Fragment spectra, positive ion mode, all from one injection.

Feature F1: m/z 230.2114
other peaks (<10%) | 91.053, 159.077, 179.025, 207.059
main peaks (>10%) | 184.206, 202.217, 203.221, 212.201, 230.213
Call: Mass differences fit H2O to 212.201, CO to 202.217, CH2O2 to 184.206. Formula candidates: C13H28NO2+ 0.90. Top candidate: [M+H]+ of C13H27NO2. If C13H28NO2+: main product ions: 212.201 C13H26NO+, 202.217 C12H28NO+, 184.206 C12H26N+. It comes off at 4.5 min.

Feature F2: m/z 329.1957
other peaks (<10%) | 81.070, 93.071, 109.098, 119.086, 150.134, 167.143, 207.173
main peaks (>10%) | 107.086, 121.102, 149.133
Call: Ion C17H29O6+, likely [M+H]+ of C17H28O6; structure open. It comes off at 4.5 min.
Peak assignments: 81.070 = C6H9+ | 93.071 = C7H9+ | 107.086 = C8H11+ | 119.086 = C9H11+ | 121.102 = C9H13+ | 149.133 = C11H17+ (C6H12O6 lost) | 167.143 = C11H19O+ (C6H10O5 lost) | 207.173 = C14H23O+ (C3H6O5 lost)

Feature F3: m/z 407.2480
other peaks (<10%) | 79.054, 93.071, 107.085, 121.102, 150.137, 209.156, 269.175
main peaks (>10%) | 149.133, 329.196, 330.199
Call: By mass alone: 149.133 C11H17+, 107.085 C8H11+. It comes off at 4.5 min.

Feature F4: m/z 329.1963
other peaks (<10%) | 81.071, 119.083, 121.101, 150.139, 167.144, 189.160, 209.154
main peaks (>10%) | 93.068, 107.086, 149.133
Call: Ion C17H29O6+, likely [M+H]+ of C17H28O6; structure open. Class: Carboxylic acids and derivatives. It comes off at 4.5 min.
Peak assignments: 81.071 = C6H9+ | 107.086 = C8H11+ | 121.101 = C9H13+ | 149.133 = C11H17+ (C6H12O6 lost) | 209.154 = C13H21O2+ (C4H8O4 lost)

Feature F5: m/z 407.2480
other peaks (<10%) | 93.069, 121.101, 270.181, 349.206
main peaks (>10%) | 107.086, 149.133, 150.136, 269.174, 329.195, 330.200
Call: By mass alone: 149.133 C11H17+, 107.086 C8H11+. It comes off at 4.5 min.

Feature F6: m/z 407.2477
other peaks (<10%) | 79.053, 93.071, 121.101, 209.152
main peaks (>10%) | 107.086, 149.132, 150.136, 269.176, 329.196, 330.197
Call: By mass alone: 149.132 C11H17+, 121.101 C9H13+, 107.086 C8H11+. It comes off at 4.5 min.

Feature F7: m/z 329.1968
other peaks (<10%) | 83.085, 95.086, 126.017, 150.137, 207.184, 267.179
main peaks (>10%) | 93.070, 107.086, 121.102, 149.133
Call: Ion C17H29O6+, likely [M+H]+ of C17H28O6; structure open. Class: Carboxylic acids and derivatives. It comes off at 4.6 min.
Peak assignments: 93.070 = C7H9+ | 107.086 = C8H11+ | 121.102 = C9H13+ | 149.133 = C11H17+ (C6H12O6 lost)

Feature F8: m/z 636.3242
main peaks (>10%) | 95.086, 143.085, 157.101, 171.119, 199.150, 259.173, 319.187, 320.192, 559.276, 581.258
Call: By mass alone: 157.101 C12H13+, 143.085 C11H11+, 95.086 C7H11+. It comes off at 4.6 min.

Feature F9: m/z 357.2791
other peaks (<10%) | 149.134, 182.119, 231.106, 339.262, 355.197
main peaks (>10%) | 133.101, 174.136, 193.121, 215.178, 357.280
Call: No annotation. It comes off at 4.6 min.

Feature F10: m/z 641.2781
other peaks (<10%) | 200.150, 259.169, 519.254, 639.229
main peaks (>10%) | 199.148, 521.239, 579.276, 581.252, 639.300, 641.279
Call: Not annotated. It comes off at 4.6 min.

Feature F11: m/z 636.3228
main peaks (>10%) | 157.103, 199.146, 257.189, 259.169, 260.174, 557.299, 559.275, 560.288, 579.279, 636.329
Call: Unknown. It comes off at 4.6 min.

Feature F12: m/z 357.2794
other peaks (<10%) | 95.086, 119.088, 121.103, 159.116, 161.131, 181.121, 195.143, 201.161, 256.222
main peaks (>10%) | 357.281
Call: The ion is C24H37O2+. This scan alone may not settle the call. It comes off at 4.6 min.

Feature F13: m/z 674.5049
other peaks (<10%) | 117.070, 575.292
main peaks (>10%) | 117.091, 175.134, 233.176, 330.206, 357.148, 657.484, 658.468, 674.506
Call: By mass alone: 117.070 C9H9+. It comes off at 4.6 min.

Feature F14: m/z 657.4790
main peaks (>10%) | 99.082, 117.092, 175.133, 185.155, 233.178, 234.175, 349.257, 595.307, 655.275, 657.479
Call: [M+H]+ of C33H68O12; a weak lead is PPG (11), CC(O)COC(C)COC(C)COC(C)COC(C)COC(C)COC(C)COC(C)COC(C)COC(C)COC(C)CO or something close to it. It comes off at 4.6 min.
Peak assignments: 117.092 = C6H13O2+ | 175.133 = C9H19O3+ | 349.257 = C18H37O6+ | 657.479 = C33H69O12+ (precursor)
Chance of each structure for C33H68O12 [M+H]+: 43% PPG (11), CC(O)COC(C)COC(C)COC(C)COC(C)COC(C)COC(C)COC(C)COC(C)COC(C)COC(C)CO | 57% not listed

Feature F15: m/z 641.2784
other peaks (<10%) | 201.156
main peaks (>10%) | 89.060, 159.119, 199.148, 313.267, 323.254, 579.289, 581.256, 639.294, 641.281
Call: Mass differences fit C2H4O2 to 581.256. By mass alone: 89.060 C4H9O2+. Commonly read as 89.060 (polyethylene glycol unit), though other structures fit. It comes off at 4.6 min.

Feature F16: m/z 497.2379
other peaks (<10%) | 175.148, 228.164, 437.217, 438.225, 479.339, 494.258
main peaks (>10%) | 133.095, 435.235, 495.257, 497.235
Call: Best ion formula, uncertain: C23H38NaO10+. This ion alone may not settle the call. It comes off at 4.6 min.

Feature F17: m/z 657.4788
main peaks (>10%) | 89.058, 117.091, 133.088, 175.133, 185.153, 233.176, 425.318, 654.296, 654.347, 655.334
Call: Best ion formula, uncertain: C33H69O12+. This scan alone may not settle the call. It comes off at 4.6 min.

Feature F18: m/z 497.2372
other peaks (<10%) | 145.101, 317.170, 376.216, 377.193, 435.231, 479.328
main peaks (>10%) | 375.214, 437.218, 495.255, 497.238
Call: Best ion formula, uncertain: C23H38NaO10+. This ion alone may not settle the call. It comes off at 4.6 min.

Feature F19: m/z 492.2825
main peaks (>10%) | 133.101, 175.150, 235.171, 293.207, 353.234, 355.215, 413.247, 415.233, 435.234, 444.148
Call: The ion is C23H42NO10+. This scan alone may not settle the call. It comes off at 4.6 min.

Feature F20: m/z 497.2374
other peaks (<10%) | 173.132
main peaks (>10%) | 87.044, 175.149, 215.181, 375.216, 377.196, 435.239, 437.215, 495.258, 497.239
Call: Mass differences fit C2H4O2 to 437.215. By mass alone: 173.132 C13H17+, 87.044 C4H7O2+. It comes off at 4.6 min.

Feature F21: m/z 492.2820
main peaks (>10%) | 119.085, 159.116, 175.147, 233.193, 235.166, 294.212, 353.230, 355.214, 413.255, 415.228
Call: The ion is C23H42NO10+. This scan alone may not settle the call. It comes off at 4.7 min.

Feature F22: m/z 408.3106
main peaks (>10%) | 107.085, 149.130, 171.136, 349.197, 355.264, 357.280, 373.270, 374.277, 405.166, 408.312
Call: Best ion formula, uncertain: C24H42NO4+. This ion alone may not settle the call. It comes off at 4.7 min.

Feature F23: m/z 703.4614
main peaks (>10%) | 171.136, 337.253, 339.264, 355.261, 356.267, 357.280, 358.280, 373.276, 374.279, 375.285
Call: No annotation. It comes off at 4.7 min.

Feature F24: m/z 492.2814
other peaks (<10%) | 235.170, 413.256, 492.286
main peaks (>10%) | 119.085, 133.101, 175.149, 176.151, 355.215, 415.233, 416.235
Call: Ion C23H42NO10+, likely [M+NH4]+ of C23H38O10; structure open. Class: Carboxylic acids and derivatives. It comes off at 4.7 min.
Peak assignments: 119.085 = C9H11+ | 175.149 = C13H19+ | 235.170 = C15H23O2+ | 355.215 = C22H29NO3+• | 415.233 = C21H35O8+ (C2H7NO2 lost)
Chance of each structure for C23H38O10 [M+NH4]+: 9% (4,6,7,9-tetraacetyloxy-5-propyldecan-2-yl) acetate, CCCC(C(CC(C)OC(C)=O)OC(C)=O)C(OC(C)=O)C(CC(C)OC(C)=O)OC(C)=O | 5% CCCC(CC(CC(CC(CC(C)OC(C)=O)OC(C)=O)OC(C)=O)OC(C)=O)OC(C)=O (in silico) | 86% not listed

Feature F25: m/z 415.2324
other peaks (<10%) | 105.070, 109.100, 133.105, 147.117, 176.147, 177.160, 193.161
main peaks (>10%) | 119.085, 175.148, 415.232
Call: Ion C21H35O8+, likely [M+H]+ of C21H34O8; structure open. It comes off at 4.7 min.
Peak assignments: 105.070 = C8H9+ | 109.100 = C8H13+ | 119.085 = C9H11+ | 147.117 = C11H15+ | 175.148 = C13H19+ | 415.232 = C21H35O8+ (precursor)

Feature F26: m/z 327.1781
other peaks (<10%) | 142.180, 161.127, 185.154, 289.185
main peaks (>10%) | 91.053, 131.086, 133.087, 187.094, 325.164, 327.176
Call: By mass alone: 91.053 C7H7+. Commonly read as 91.053 (benzyl or tropylium), though other structures fit. It comes off at 4.7 min.

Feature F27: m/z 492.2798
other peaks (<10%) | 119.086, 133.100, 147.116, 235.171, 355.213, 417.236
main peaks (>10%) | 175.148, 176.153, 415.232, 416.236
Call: Ion C23H42NO10+, likely [M+NH4]+ of C23H38O10; structure open. It comes off at 4.8 min.
Peak assignments: 119.086 = C9H11+ | 175.148 = C13H19+ | 415.232 = C21H35O8+ (C2H7NO2 lost)
Chance of each structure for C23H38O10 [M+NH4]+: 9% (4,6,7,9-tetraacetyloxy-5-propyldecan-2-yl) acetate, CCCC(C(CC(C)OC(C)=O)OC(C)=O)C(OC(C)=O)C(CC(C)OC(C)=O)OC(C)=O | 5% CCCC(CC(CC(CC(CC(C)OC(C)=O)OC(C)=O)OC(C)=O)OC(C)=O)OC(C)=O (in silico) | 86% not listed

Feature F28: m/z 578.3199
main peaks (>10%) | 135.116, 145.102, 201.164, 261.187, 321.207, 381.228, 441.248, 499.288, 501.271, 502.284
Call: By mass alone: 145.102 C11H13+, 135.116 C10H15+. It comes off at 4.8 min.

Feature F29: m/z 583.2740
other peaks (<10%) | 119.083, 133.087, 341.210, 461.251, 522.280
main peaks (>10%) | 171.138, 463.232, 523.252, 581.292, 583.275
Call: Mass differences fit C2H4O2 to 523.252. By mass alone: 171.138 C10H19O2+. It comes off at 4.8 min.

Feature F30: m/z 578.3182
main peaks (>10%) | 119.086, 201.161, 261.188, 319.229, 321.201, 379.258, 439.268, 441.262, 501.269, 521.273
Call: By mass alone: 119.086 C9H11+. It comes off at 4.8 min.

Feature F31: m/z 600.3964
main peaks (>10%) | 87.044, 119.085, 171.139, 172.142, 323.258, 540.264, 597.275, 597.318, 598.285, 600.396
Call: By mass alone: 119.085 C9H11+, 87.044 C4H7O2+. It comes off at 4.8 min.

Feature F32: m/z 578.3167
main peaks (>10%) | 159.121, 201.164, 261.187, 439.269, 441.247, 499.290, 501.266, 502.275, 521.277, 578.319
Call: No annotation. It comes off at 4.8 min.

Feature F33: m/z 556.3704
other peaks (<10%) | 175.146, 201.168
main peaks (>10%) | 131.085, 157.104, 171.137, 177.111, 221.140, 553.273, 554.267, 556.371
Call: By mass alone: 131.085 C10H11+. It comes off at 4.8 min.

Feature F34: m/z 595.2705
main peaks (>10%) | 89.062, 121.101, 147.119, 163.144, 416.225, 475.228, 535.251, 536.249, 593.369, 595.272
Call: Mass differences fit C2H4O2 to 535.251. By mass alone: 121.101 C9H13+. It comes off at 4.8 min.

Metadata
Organism or sample type: Homo sapiens
Acquired on: maXis
Study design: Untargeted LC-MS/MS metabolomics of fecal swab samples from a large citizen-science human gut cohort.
Clinical group: unhealthy (not otherwise specified)
Extract: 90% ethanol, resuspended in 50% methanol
Material: feces
Data set: AmericanGut3K dataset
